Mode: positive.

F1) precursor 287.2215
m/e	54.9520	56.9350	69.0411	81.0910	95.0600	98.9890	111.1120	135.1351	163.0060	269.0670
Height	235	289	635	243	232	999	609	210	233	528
Tentative composition C16H31O4+. Some main peaks are unassigned, so the spectrum may be mixed. Elutes at 34.9 min.

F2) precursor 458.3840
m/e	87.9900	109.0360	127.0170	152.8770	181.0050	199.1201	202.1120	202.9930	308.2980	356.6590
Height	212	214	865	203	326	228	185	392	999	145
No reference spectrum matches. Formula: undetermined. Elutes at 34.9 min.

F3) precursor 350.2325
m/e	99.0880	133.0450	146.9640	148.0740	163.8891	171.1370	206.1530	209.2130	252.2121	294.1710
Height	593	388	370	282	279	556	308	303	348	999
Tentative composition C20H32NO4+. Elutes at 34.9 min.

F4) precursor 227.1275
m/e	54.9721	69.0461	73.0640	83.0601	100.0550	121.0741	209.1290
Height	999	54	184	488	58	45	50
Ion formula C12H19O4+; adduct and structure open. A better scan would help confirm this. Some main peaks are unassigned, so the spectrum may be mixed. Elutes at 34.9 min.

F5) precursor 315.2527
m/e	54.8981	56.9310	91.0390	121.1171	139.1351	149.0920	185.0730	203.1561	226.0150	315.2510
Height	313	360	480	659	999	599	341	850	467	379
Ion formula C18H35O4+; adduct and structure open. A better scan would help confirm this. Some main peaks are unassigned, so the spectrum may be mixed. Elutes at 34.9 min.

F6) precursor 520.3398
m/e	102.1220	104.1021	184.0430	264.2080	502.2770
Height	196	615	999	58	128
Tentative composition C26H51NO7P+. Class: Glycerophospholipids. Estimated probability 0.81. Elutes at 34.9 min.

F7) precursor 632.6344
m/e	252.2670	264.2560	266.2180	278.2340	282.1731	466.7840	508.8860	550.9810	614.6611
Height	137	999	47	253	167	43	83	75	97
Ion formula C42H82NO2+; adduct and structure open. A better scan would help confirm this. Some main peaks are unassigned, so the spectrum may be mixed. Elutes at 34.9 min.

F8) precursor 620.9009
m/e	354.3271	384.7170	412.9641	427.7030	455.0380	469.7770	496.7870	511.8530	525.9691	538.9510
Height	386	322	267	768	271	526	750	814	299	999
Likely inorganic or metal-containing ion. Estimated probability 0.65. Elutes at 34.9 min.

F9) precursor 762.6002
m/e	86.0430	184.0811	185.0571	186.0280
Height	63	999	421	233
Tentative composition C42H85NO8P+. A better scan would help confirm this. Elutes at 34.9 min.

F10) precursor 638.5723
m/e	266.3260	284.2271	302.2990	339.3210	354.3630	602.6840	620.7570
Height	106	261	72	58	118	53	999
Tentative composition C39H76NO5+. A better scan would help confirm this. Some main peaks are unassigned, so the spectrum may be mixed. Elutes at 34.9 min.

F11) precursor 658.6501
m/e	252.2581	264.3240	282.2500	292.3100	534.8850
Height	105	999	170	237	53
Ion formula C44H84NO2+; adduct and structure open. A better scan would help confirm this. Some main peaks are unassigned, so the spectrum may be mixed. Elutes at 34.9 min.

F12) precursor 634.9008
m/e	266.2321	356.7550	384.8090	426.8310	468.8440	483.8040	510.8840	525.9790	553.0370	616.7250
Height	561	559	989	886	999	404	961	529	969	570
Likely inorganic or metal-containing ion. Estimated probability 0.65. Elutes at 34.9 min.

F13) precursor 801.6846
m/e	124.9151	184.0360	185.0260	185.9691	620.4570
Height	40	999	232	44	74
Tentative composition C46H94N2O6P+. Estimated probability 0.74. Elutes at 34.9 min.
Peak assignments: 184.0360: C4H11NO5P+

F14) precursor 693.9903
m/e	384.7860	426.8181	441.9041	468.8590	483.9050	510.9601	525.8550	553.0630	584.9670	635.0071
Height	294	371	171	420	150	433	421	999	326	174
Likely inorganic or metal-containing ion. Estimated probability 0.65. Elutes at 34.9 min.

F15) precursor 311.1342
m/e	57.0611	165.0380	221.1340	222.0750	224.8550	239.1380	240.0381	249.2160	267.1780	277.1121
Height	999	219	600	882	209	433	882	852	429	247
Likely siloxane background ion. A better scan would help confirm this. Estimated probability 0.93. Elutes at 34.9 min.

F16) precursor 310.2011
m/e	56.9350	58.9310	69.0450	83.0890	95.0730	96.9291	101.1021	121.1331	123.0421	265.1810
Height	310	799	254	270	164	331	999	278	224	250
Tentative composition C17H28NO4+. A better scan would help confirm this. Some main peaks are unassigned, so the spectrum may be mixed. Elutes at 34.9 min.

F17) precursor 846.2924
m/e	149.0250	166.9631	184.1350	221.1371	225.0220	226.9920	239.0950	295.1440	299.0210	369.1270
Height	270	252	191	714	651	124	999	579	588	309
Likely siloxane background ion. A better scan would help confirm this. Estimated probability 0.93. Elutes at 34.9 min.

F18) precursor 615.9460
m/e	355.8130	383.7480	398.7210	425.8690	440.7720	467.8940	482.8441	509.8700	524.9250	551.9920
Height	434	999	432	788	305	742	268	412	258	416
Likely inorganic or metal-containing ion. Estimated probability 0.65. Elutes at 34.9 min.

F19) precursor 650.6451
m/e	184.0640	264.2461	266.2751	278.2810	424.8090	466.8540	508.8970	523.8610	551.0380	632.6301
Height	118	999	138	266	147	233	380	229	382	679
Tentative composition C42H84NO3+. Elutes at 34.9 min.

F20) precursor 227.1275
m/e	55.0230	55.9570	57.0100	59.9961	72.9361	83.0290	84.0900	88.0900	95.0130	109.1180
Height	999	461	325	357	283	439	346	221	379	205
Ion formula C12H19O4+; adduct and structure open. A better scan would help confirm this. Some main peaks are unassigned, so the spectrum may be mixed. Elutes at 34.9 min.

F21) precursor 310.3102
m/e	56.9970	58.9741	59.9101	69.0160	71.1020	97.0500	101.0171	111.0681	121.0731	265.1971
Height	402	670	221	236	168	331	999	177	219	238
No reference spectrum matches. Formula: undetermined. Elutes at 34.9 min.

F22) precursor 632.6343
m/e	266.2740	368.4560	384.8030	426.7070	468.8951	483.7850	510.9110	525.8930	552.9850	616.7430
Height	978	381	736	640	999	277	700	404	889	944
Tentative composition C42H82NO2+. A better scan would help confirm this. Some main peaks are unassigned, so the spectrum may be mixed. Elutes at 34.9 min.

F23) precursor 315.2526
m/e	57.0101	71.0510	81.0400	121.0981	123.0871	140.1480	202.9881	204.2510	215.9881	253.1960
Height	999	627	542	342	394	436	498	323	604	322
Ion formula C18H35O4+; adduct and structure open. A better scan would help confirm this. Some main peaks are unassigned, so the spectrum may be mixed. Elutes at 34.9 min.

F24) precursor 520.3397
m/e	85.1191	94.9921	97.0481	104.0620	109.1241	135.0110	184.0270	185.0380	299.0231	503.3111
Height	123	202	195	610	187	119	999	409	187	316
A weak lead: LPC 18:2, C26H50NO7P, [M+H]+. A better scan would help confirm this. Estimated probability 0.59. Elutes at 34.9 min.
Peak assignments: 184.0270: C8H9O3P+•; 503.3111: C26H48O7P+

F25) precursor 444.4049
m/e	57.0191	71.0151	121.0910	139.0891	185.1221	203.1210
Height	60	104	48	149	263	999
Tentative composition C26H54NO4+. This ion alone may not settle the call. Some main peaks are unassigned, so the spectrum may be mixed. Elutes at 34.9 min.

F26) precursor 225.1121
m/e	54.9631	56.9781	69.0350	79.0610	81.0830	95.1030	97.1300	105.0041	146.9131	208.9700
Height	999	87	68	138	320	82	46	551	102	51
Ion formula C12H17O4+; adduct and structure open. A better scan would help confirm this. Elutes at 34.9 min.

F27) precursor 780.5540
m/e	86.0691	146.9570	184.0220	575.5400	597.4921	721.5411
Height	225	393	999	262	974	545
Tentative composition C44H79NO8P+. A better scan would help confirm this. Elutes at 34.9 min.

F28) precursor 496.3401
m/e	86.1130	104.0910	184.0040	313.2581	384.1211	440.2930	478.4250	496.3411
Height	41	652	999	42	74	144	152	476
Ion formula C24H51NO7P+; adduct and structure open. A better scan would help confirm this. Elutes at 34.9 min.

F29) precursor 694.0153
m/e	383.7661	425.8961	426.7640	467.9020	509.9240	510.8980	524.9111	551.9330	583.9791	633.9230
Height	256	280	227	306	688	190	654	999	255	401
Likely inorganic or metal-containing ion. Estimated probability 0.65. Elutes at 34.9 min.

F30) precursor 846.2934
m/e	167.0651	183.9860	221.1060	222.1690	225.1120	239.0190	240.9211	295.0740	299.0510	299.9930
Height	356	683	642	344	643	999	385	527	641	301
Likely siloxane background ion. A better scan would help confirm this. Estimated probability 0.93. Elutes at 34.9 min.

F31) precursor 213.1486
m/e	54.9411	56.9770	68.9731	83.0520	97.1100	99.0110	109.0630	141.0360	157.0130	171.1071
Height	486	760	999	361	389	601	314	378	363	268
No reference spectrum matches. Formula: undetermined. Elutes at 34.9 min.

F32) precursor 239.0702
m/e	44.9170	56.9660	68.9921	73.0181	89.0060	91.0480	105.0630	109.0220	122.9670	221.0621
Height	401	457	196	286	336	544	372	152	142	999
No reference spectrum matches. Formula: undetermined. Elutes at 34.9 min.

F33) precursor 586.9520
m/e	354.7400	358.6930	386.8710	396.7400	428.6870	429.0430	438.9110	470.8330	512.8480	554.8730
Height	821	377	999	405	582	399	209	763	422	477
Likely inorganic or metal-containing ion. Estimated probability 0.65. Elutes at 35.0 min.

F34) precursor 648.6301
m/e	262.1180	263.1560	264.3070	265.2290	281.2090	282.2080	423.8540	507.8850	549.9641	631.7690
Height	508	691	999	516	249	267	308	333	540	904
Tentative composition C42H82NO3+. A better scan would help confirm this. Some main peaks are unassigned, so the spectrum may be mixed. Elutes at 35.0 min.

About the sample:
Source: Homo sapiens
MS platform: Orbitrap Eclipse
Material: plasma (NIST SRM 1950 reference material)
Method: MS/MS in quadrupole linear ion trap
Dataset: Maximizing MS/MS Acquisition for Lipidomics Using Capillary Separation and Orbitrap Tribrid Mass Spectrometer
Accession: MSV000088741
